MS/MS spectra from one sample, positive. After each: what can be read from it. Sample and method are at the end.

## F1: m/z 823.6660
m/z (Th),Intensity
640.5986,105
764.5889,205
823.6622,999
[M+Na]+ of SM 41:1;O2, C46H93N2O6P. (p = 0.95). Observed at 501 s.

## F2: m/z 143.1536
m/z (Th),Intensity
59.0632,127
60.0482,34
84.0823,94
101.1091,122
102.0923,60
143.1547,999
Tentative composition C8H19N2+. This spectrum alone may not be enough to confirm it. Observed at 503 s.

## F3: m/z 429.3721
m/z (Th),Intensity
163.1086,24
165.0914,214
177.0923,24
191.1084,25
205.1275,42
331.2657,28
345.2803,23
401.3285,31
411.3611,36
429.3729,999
Losses from the precursor: H2O to 411.3611. The ion is C29H49O2+. A better scan would help confirm this. (p = 0.97). Observed at 503 s.

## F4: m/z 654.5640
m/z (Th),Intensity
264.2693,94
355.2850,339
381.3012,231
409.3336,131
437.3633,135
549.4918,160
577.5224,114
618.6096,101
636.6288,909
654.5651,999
Tentative composition C39H76NO6+. (p = 0.83). Observed at 503 s.

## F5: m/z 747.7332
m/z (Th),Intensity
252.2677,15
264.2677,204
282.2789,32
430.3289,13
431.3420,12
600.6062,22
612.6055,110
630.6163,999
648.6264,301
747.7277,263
Tentatively the lipid Cer 48:3;O2 (C48H91NO3, [M+NH4]+). (p = 0.64). Observed at 507 s.

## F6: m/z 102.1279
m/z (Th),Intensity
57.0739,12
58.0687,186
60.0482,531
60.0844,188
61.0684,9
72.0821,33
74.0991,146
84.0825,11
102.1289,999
Tentative composition C6H16N+. Observed at 508 s.

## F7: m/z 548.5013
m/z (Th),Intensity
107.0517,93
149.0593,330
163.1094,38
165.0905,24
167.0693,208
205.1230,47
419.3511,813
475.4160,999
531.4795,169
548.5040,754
[M+NH4]+ of C35H62O3; probably Irganox 1076, CCCCCCCCCCCCCCCCCCOC(=O)CCc1cc(C(C)(C)C)c(O)c(C(C)(C)C)c1 or a near isomer. Class: Fatty Acyls. (p = 0.87). Observed at 508 s.
Ranked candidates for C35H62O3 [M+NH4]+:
  Irganox 1076, CCCCCCCCCCCCCCCCCCOC(=O)CCc1cc(C(C)(C)C)c(O)c(C(C)(C)C)c1, p=39%
  octadecyl 3-(2,3-ditert-butyl-4-hydroxyphenyl)propanoate, CCCCCCCCCCCCCCCCCCOC(=O)CCc1ccc(O)c(C(C)(C)C)c1C(C)(C)C, p=3%
  none of these, p=58%

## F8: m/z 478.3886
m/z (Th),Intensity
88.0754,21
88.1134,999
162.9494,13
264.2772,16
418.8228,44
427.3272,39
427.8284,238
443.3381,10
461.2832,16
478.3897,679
Tentative composition C29H52NO4+. A better scan would help confirm this. Observed at 520 s.

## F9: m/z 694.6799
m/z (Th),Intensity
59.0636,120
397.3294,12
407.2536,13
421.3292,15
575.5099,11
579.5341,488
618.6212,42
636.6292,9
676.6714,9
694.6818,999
Reads as inorganic or metal-containing ion. A better scan would help confirm this. (p = 0.78). Observed at 521 s.

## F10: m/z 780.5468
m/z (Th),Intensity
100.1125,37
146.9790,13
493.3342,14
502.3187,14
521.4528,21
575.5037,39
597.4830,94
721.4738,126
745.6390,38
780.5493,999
Losses from the precursor: C3H9N to 721.4738. Tentative composition C42H80NNaO8P+. Class: Glycerophospholipids. A better scan would help confirm this. (p = 0.68). Observed at 522 s.

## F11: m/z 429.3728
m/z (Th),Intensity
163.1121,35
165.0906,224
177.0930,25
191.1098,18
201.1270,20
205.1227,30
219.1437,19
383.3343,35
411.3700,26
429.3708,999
The ion is C29H49O2+. A better scan would help confirm this. (p = 0.96). Observed at 531 s.

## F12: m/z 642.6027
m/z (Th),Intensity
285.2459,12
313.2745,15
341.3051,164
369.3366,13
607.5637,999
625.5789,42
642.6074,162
Losses from the precursor: H2O + NH3 to 607.5637. Tentative composition C39H80NO5+. Observed at 531 s.

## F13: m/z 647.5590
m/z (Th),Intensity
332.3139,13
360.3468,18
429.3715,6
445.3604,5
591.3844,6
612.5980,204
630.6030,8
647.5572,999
Tentative composition C39H76NaO5+. Observed at 531 s.

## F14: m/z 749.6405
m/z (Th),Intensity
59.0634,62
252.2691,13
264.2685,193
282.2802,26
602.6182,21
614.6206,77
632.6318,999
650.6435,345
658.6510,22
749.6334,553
Ranked ion formulas (unconfirmed): C45H85N2O6+ (score 0.15, explains 87%). Observed at 532 s.

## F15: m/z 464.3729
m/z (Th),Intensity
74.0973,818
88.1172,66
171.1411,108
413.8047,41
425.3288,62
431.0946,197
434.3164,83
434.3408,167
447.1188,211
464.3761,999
Tentative composition C28H50NO4+. Class: Steroids and steroid derivatives. A better scan would help confirm this. (p = 0.75). Observed at 533 s.

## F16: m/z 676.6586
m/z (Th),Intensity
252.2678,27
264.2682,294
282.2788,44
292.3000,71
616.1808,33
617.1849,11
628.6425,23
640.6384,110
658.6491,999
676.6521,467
Losses from the precursor: H2O to 658.6491, 2 H2O to 640.6384. Tentatively the lipid Cer 44:2;O2 (C44H85NO3, [M+H]+). (p = 0.58). Observed at 535 s.

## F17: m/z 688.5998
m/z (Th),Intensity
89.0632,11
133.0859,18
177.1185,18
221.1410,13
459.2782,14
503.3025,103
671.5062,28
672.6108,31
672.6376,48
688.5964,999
The ion is C42H83KNO3+. Another ion of the same compound would help confirm this. Observed at 536 s.

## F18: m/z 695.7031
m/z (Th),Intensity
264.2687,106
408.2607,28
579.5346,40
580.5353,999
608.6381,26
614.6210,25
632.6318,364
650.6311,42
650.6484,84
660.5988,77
Tentative composition C44H91N2O3+. Some main peaks are unassigned, so the spectrum may be mixed. Observed at 536 s.

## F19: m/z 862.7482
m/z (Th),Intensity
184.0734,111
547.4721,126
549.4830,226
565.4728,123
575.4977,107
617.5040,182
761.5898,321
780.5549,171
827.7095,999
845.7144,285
Losses from the precursor: H2O + NH3 to 827.7095. Tentative composition C53H100NO7+. Observed at 540 s.

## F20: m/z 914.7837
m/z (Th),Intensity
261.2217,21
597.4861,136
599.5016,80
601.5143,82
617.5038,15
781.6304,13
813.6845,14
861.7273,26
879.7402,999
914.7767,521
Tentative composition C57H104NO7+. Observed at 543 s.

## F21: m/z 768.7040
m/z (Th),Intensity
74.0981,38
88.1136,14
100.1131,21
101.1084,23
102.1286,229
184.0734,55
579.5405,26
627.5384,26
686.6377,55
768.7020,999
By mass alone: 102.1286 C6H16N+, 101.1084 C5H13N2+, 100.1131 C6H14N+. Observed at 546 s.

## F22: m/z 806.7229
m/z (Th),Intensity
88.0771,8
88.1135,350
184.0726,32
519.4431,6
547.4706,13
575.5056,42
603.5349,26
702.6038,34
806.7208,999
The ion is C50H96NO6+. A better scan would help confirm this. Observed at 553 s.

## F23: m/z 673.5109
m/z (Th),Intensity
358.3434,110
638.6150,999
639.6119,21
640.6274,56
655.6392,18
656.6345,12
Reads as inorganic or metal-containing ion. (p = 0.80). Observed at 554 s.

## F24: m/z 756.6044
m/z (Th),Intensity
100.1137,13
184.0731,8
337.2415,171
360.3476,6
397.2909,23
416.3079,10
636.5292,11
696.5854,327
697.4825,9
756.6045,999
Losses from the precursor: C2H4O2 to 696.5854. Ranked ion formulas (unconfirmed): C47H83NO4P+ (score 0.11, explains 85%). Observed at 555 s.

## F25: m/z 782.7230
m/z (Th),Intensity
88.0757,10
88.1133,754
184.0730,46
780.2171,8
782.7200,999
The ion is C48H96NO6+. Observed at 564 s.

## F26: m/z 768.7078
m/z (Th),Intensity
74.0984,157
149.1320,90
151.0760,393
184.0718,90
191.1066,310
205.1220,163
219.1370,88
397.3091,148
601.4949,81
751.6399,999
By mass alone: 149.1320 C11H17+. Observed at 567 s.

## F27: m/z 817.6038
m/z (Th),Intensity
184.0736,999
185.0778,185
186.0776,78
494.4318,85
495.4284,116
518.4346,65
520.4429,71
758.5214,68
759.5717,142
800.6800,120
Tentatively the lipid PC 36:3;O (C44H82NO9P, [M+NH4]+). (p = 0.57). Observed at 571 s.

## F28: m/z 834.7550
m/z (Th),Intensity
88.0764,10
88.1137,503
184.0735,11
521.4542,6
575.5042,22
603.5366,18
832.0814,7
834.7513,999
Tentative composition C52H100NO6+. A better scan would help confirm this. Observed at 573 s.

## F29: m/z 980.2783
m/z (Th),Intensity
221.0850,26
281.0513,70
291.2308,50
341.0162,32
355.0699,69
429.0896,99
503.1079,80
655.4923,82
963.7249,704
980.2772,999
Reads as siloxane background ion. A better scan would help confirm this. (p = 0.93). Observed at 576 s.

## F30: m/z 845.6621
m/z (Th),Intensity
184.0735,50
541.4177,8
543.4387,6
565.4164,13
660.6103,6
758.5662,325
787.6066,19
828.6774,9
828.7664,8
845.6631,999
The ion is C53H90NaO6+. Another ion of the same compound would help confirm this. Observed at 578 s.

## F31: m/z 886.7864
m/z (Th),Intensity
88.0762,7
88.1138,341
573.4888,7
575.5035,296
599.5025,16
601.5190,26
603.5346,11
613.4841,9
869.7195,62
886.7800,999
The ion is C56H104NO6+. Observed at 580 s.

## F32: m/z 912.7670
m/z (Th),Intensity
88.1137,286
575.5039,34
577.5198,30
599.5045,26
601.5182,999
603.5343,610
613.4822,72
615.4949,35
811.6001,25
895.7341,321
Tentative composition C57H102NO7+. Observed at 588 s.

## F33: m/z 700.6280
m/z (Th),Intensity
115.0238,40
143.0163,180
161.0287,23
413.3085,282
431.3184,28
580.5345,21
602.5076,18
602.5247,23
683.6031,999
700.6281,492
Losses from the precursor: NH3 to 683.6031. Tentatively octadecyl 3-(3-octadecoxy-3-oxopropyl)sulfanylpropanoate, CCCCCCCCCCCCCCCCCCOC(=O)CCSCCC(=O)OCCCCCCCCCCCCCCCCCC or a related isomer (C42H82O4S, [M+NH4]+). (p = 0.52). Observed at 597 s.
Ranked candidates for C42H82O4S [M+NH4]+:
  octadecyl 3-(3-octadecoxy-3-oxopropyl)sulfanylpropanoate, CCCCCCCCCCCCCCCCCCOC(=O)CCSCCC(=O)OCCCCCCCCCCCCCCCCCC, p=52%
  CC(C)CCCCCCCCCCCCCCCOC(=O)CCSCCC(=O)OCCCCCCCCCCCCCCCC(C)C, p=11%
  none of these, p=37%

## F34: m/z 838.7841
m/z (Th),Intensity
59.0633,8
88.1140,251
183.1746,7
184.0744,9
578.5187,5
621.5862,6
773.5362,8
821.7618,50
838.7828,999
Losses from the precursor: NH3 to 821.7618. Tentative composition C52H104NO6+. Observed at 602 s.

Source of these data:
Sample origin: Homo sapiens
Sample metadata: method: positive mode; clinical group: Sudden Infant Death Syndrome; material: postmortem serum
Data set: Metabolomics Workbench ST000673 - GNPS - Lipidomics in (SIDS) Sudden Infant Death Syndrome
Keywords: Metabolomics Workbench, ST000673, MS analysis
